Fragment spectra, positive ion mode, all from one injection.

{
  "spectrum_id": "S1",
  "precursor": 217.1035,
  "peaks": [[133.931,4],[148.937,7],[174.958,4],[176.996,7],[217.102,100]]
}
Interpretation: Reads as inorganic or metal-containing ion. This scan alone may not settle the call. Estimated probability 0.73. Retention time: 11.9 min.

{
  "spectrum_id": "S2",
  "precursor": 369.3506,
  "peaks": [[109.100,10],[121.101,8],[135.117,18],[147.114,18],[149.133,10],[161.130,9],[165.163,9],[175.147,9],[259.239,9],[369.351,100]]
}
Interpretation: Small ions: 165.163 C12H21+, 149.133 C11H17+, 135.117 C10H15+, 121.101 C9H13+, 109.100 C8H13+. Formula: undetermined. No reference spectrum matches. Retention time: 11.6 min.

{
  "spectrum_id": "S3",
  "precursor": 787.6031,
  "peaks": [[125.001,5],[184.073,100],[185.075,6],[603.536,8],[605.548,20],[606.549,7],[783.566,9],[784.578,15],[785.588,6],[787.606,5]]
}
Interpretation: Ion formula C44H85NO8P+; adduct and structure open. Class: Glycerophospholipids. What was isolated is the M+1 isotope of that ion. Estimated probability 0.98. Retention time: 11.8 min.

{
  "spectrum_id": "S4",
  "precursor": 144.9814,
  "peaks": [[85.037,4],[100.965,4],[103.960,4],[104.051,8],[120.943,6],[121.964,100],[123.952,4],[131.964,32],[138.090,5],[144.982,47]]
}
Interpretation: Reads as inorganic or metal-containing ion. Estimated probability 0.80. Retention time: 10.9 min.

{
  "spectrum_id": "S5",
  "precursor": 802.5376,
  "peaks": [[124.999,4],[146.980,9,"C2H5NaO4P+"],[184.072,100],[185.076,5],[284.001,6],[619.468,7],[620.473,4,"C35H68NNaO4P+"],[743.461,6,"C41H69NaO8P+"],[744.475,3],[802.537,33,"C44H78NNaO8P+ precursor"]]
}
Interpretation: Tentative composition C44H78NNaO8P+. Class: Glycerophospholipids. This scan alone may not settle the call. Estimated probability 0.88. Retention time: 11.1 min.

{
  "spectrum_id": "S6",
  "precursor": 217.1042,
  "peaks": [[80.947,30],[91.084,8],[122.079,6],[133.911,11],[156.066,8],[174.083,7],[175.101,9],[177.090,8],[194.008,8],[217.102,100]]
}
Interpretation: Reads as inorganic or metal-containing ion. This scan alone may not settle the call. Estimated probability 0.78. Retention time: 12.2 min.

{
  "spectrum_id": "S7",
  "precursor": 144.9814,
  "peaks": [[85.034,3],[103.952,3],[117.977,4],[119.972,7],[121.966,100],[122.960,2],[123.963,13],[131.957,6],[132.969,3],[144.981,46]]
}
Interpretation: Reads as inorganic or metal-containing ion. Estimated probability 0.80. Retention time: 12.0 min.

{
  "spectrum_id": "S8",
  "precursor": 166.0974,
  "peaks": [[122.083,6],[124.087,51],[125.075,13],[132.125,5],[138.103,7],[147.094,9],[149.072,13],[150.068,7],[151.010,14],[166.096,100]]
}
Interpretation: Tentative composition C8H12N3O+. Retention time: 12.1 min.

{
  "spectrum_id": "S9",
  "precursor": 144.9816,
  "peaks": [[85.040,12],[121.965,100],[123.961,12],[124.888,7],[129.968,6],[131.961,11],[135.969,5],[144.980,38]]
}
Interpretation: Reads as inorganic or metal-containing ion. Estimated probability 0.80. Retention time: 10.9 min.

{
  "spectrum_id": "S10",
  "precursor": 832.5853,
  "peaks": [[146.981,9],[184.073,100,"C5H15NO4P+"],[575.500,11,"C37H67O4+"],[649.513,8,"C36H74O7P+"],[650.516,6],[651.535,15],[773.508,9,"C45H74O8P+"],[774.511,6],[830.564,6],[832.584,47,"C48H83NO8P+ precursor"]]
}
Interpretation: Probably PC 40:7, C48H82NO8P, as [M+H]+. Estimated probability 0.87. Retention time: 11.3 min.

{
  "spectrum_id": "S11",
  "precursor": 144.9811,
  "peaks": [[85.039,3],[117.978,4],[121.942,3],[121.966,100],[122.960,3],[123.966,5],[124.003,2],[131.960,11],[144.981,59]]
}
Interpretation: Reads as inorganic or metal-containing ion. Estimated probability 0.80. Retention time: 12.1 min.

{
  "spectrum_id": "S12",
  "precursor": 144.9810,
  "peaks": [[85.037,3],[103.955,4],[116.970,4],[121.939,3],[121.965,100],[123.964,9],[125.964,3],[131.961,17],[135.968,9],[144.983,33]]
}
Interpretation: Reads as inorganic or metal-containing ion. Estimated probability 0.80. Retention time: 11.4 min.

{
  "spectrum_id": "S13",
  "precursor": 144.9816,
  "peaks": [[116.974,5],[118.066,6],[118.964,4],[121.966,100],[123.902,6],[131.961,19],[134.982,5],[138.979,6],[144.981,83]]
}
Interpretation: Reads as inorganic or metal-containing ion. Estimated probability 0.80. Retention time: 11.5 min.

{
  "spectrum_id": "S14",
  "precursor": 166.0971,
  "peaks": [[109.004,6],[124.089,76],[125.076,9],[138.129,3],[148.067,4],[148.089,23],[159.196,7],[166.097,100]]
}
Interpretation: Ion formula C8H12N3O+; adduct and structure open. This scan alone may not settle the call. Retention time: 12.2 min.

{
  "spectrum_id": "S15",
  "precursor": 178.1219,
  "peaks": [[119.049,16,"C8H7O+"],[135.925,4],[148.076,5,"C9H10NO+"],[150.104,6,"C10H14O+•"],[178.122,100,"C11H16NO+ precursor"]]
}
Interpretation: Ion C11H16NO+, likely [M+H]+ of C11H15NO; structure open. Estimated probability 0.89. Retention time: 11.3 min.

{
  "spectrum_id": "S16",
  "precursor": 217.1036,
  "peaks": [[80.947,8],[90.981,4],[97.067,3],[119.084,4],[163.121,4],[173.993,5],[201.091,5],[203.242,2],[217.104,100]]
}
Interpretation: Reads as inorganic or metal-containing ion. This scan alone may not settle the call. Estimated probability 0.73. Retention time: 12.2 min.

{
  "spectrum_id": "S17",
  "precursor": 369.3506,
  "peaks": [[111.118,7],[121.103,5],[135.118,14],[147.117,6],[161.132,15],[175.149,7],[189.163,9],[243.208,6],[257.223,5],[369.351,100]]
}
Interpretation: Ion formula C27H45+; adduct and structure open. Retention time: 11.6 min.

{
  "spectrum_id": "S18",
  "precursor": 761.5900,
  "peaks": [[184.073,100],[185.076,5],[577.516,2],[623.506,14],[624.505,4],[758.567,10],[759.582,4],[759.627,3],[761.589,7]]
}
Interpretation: Probably PC 34:1, C42H82NO8P, as [M+H]+. What was isolated is the M+1 isotope of that ion. Estimated probability 0.86. Retention time: 11.3 min.

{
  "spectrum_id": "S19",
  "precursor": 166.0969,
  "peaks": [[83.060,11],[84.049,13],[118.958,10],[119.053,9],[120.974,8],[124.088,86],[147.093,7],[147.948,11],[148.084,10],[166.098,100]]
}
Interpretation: Small ions: 83.060 C4H7N2+. Candidate ion formulas, none certain: C8H12N3O+, score 0.57. The first would be C8H11N3O as [M+H]+. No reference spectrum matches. Retention time: 12.2 min.

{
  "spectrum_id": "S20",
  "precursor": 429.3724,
  "peaks": [[149.097,3,"C10H13O+"],[163.111,4,"C11H15O+"],[165.090,28,"C10H13O2+"],[175.110,3],[177.092,7],[191.106,6,"C12H15O2+"],[205.118,4],[219.141,2],[427.305,3],[429.372,100,"C29H49O2+ precursor"]]
}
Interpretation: Ion formula C29H49O2+; adduct and structure open. This scan alone may not settle the call. Estimated probability 0.97. Retention time: 11.3 min.

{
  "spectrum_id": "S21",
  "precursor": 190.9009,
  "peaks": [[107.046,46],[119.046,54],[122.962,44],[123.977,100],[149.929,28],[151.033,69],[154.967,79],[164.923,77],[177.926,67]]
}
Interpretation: Reads as inorganic or metal-containing ion. Estimated probability 0.65. Retention time: 12.2 min.

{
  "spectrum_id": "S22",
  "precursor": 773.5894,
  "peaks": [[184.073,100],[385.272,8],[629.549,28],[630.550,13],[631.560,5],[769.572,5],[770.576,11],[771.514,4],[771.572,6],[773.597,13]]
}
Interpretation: Tentative composition C43H83NO8P+. Retention time: 10.9 min.

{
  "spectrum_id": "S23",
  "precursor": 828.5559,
  "peaks": [[86.095,9,"C5H12N+"],[146.981,33],[184.073,54,"C5H15NO4P+"],[305.982,14],[627.538,12],[645.486,24],[649.513,24],[769.476,20,"C45H70O8P+"],[773.509,22,"C45H74O8P+"],[828.556,100,"C48H79NO8P+ precursor"]]
}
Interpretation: Tentatively the lipid PC 40:9 (C48H78NO8P, [M+H]+). This scan alone may not settle the call. Estimated probability 0.68. Retention time: 11.8 min.

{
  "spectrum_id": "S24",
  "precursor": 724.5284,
  "peaks": [[184.073,100,"C5H15NO4P+"],[337.275,32],[339.286,28],[359.258,36,"C23H35O3+"],[364.264,14,"C25H34NO+"],[542.491,30,"C36H64NO2+"],[583.509,25,"C39H67O3+"],[666.482,31,"C38H69NO6P+"],[722.510,52],[724.523,38,"C41H75NO7P+ precursor"]]
}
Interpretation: Tentative composition C41H75NO7P+. Class: Glycerophospholipids. Estimated probability 0.58. Retention time: 11.3 min.

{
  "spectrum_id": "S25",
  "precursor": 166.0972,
  "peaks": [[84.044,5,"C4H6NO+"],[109.035,6],[109.075,6],[123.973,6],[124.087,46,"C6H10N3+"],[125.083,8],[126.077,8],[136.097,5],[149.077,6],[166.096,100,"C8H12N3O+ precursor"]]
}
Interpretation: Ion C8H12N3O+, likely [M+H]+ of C8H11N3O; structure open. Estimated probability 0.74. Retention time: 12.2 min.
Candidates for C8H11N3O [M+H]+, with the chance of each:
- CC(=O)Nc1ccc(C)c(N)n1 (in silico) 7%
- CC(=O)Nc1cc(C)cc(N)n1 (in silico) 3%
- CC(=O)Nc1nc(N)ccc1C (in silico) 3%
- none of these 87%

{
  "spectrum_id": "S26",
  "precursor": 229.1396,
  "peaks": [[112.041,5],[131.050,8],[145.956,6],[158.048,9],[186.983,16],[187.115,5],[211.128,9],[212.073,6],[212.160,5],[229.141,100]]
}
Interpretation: Mass differences fit H2O to 211.128. Formula: undetermined. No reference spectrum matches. Retention time: 11.7 min.

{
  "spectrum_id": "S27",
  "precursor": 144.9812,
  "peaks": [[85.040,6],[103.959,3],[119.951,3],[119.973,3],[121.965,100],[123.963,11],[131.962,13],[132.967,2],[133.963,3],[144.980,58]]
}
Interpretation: Reads as inorganic or metal-containing ion. Estimated probability 0.80. Retention time: 12.1 min.

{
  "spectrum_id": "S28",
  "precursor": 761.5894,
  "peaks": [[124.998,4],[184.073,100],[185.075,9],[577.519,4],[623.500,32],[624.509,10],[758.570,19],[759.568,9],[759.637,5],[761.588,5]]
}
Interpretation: Tentatively the lipid PC 34:1 (C42H82NO8P, [M+H]+). What was isolated is the M+1 isotope of that ion. Estimated probability 0.61. Retention time: 11.2 min.

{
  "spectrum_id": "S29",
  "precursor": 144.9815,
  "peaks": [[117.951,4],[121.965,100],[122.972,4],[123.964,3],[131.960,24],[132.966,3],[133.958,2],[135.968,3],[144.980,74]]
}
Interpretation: Reads as inorganic or metal-containing ion. Estimated probability 0.80. Retention time: 11.5 min.

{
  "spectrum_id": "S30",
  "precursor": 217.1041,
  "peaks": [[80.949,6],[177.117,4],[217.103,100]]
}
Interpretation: Reads as inorganic or metal-containing ion. This scan alone may not settle the call. Estimated probability 0.78. Retention time: 12.0 min.

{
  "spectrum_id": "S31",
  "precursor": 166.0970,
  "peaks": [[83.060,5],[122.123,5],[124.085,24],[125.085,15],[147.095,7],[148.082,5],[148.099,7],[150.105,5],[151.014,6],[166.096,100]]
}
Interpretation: Ion formula C8H12N3O+; adduct and structure open. This scan alone may not settle the call. Retention time: 12.1 min.

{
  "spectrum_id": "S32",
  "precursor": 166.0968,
  "peaks": [[83.061,7,"C4H7N2+"],[84.043,9,"C4H6NO+"],[123.091,7,"C7H11N2+"],[124.086,71,"C6H10N3+"],[125.091,22],[126.061,7],[126.105,8],[148.085,24],[149.023,11],[166.096,100,"C8H12N3O+ precursor"]]
}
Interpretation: Ion C8H12N3O+, likely [M+H]+ of C8H11N3O; structure open. Class: Organonitrogen compounds. This scan alone may not settle the call. Estimated probability 0.85. Retention time: 11.6 min.

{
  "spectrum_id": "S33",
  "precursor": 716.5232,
  "peaks": [[121.100,4],[184.074,29,"C5H15NO4P+"],[263.233,4],[282.280,4],[306.281,4],[337.272,4],[575.503,100,"C37H67O4+"],[576.506,36],[577.514,11],[716.520,28,"C39H75NO8P+ precursor"]]
}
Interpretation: Ion formula C39H75NO8P+; adduct and structure open. Class: Glycerophospholipids. This scan alone may not settle the call. Estimated probability 0.97. Retention time: 11.8 min.

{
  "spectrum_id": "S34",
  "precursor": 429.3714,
  "peaks": [[137.096,3,"C9H13O+"],[149.094,2],[163.112,5,"C11H15O+"],[165.090,26,"C10H13O2+"],[166.094,2],[177.092,5],[191.104,3],[205.120,3],[219.135,6],[429.372,100,"C29H49O2+ precursor"]]
}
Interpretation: Ion formula C29H49O2+; adduct and structure open. This scan alone may not settle the call. Estimated probability 0.97. Retention time: 11.3 min.

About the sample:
Organism: Mus musculus
Instrument: maXis
Preparation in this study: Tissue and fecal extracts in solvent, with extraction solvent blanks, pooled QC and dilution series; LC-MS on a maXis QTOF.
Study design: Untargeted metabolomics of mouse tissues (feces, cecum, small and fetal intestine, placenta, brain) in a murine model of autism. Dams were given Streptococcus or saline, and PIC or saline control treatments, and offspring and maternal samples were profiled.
Project: CalTech murine model autism study
Keywords: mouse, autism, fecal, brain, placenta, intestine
